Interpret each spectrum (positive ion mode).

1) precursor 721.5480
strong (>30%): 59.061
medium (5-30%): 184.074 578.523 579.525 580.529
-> Neutral losses: C2H8NO4P to 580.529. By mass alone: 59.061 C2H7N2+. No formula scored well. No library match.

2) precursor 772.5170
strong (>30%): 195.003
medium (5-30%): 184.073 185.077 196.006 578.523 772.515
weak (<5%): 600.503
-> Ion formula probably C40H77NaO10P+.

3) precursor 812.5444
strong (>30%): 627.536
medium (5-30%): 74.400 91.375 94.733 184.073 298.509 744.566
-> Likely formula C44H78NO10P ([M+H]+, ion C44H79NO10P+).
Annotated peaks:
  184.073: C5H15NO4P+
  627.536: C41H71O4+

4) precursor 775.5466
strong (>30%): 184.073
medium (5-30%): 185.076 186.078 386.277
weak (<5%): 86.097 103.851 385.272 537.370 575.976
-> Ion formula C45H77NO7P+; adduct and structure open. The selected precursor is its M+1 isotope peak.

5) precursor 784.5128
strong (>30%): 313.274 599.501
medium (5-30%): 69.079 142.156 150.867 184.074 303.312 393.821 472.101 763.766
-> Ion formula probably C40H76NNaO10P+. This ion alone may not settle the call.
Annotated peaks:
  313.274: C19H37O3+
  599.501: C37H68NaO4+

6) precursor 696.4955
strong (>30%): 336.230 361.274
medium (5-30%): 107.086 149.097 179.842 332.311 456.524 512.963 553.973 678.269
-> Ion formula probably C39H71NO7P+.
Annotated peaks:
  107.086: C8H11+
  336.230: C16H35NO4P+
  361.274: C23H37O3+

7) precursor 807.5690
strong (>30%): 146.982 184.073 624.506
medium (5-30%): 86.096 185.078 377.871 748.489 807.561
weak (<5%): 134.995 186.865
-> Ion formula probably C44H82NNaO8P+. The selected precursor is its M+1 isotope peak.

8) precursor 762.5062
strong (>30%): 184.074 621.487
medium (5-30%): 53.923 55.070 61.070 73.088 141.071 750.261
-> Ion formula probably C43H73NO8P+.
Annotated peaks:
  184.074: C5H15NO4P+
  621.487: C41H65O4+

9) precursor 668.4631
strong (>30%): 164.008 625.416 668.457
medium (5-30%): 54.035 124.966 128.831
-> Ion formula probably C35H68NNaO7P+.

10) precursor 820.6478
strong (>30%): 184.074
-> Likely formula C45H90NO9P ([M+H]+, ion C45H91NO9P+).
Annotated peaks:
  184.074: C5H15NO4P+

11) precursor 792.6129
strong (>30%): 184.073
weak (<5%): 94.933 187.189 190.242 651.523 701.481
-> Probably PS O-37:0, C43H86NO9P, as [M+H]+.
Annotated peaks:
  184.073: C5H15NO4P+

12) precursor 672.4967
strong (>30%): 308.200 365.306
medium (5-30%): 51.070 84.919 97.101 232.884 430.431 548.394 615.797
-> By mass alone: 97.101 C7H13+. Candidate ion formulas, none certain: C37H71NO7P+ (62% of fragment height). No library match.

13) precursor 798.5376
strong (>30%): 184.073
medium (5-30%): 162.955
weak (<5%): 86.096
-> Likely formula C42H82NO8P ([M+K]+, ion C42H82KNO8P+).
Annotated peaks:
  162.955: C2H5KO4P+

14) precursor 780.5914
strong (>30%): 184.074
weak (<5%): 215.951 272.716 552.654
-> Ion formula probably C45H83NO7P+.
Annotated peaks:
  184.074: C5H15NO4P+

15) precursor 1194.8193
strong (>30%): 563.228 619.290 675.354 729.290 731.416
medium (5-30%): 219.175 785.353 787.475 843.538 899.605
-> Ion formula probably C73H112NO12+.
Annotated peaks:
  219.175: C15H23O+
  675.354: C40H51O9+
  729.290: C41H45O12+
  731.416: C44H59O9+
  785.353: C45H53O12+
  899.605: C56H83O9+

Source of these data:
Species: Homo sapiens
Acquired on: Thermo Q Exactive Orbitrap
Study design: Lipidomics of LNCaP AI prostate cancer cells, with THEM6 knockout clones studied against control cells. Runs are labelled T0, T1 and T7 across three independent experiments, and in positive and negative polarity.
This injection: material: LNCaP AI cells; strain: LNCaP AI; method: positive polarity, reversed-phase C18; extract: butanol-methanol (1:1); chromatography: Reversed phase; Acquity CSH C18 (100 x 2.1mm, 1.7um)
Data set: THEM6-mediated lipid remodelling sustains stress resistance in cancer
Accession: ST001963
